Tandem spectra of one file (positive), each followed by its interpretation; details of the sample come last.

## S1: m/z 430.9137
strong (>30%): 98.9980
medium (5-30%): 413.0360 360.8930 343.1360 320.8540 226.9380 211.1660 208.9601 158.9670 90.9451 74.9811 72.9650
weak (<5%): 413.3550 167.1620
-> Reads as inorganic or metal-containing ion. A better scan would help confirm this. Estimated probability 0.78. RT 4.1 min.

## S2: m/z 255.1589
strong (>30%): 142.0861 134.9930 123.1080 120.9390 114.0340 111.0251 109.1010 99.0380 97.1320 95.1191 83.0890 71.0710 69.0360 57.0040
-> Tentative composition C14H23O4+. Much of the strong signal is not assigned to this ion. RT 4.1 min.

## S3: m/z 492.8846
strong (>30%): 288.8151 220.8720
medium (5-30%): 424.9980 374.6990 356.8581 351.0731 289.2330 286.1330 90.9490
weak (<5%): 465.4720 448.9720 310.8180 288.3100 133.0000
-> Reads as inorganic or metal-containing ion. Estimated probability 0.65. RT 4.1 min.

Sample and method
Sample origin: Homo sapiens
Acquired on: Orbitrap Eclipse
Preparation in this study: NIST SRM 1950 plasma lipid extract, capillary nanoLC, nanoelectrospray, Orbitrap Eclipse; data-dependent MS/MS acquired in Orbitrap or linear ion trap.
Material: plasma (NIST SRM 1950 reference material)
Method: MS/MS in quadrupole linear ion trap
Project: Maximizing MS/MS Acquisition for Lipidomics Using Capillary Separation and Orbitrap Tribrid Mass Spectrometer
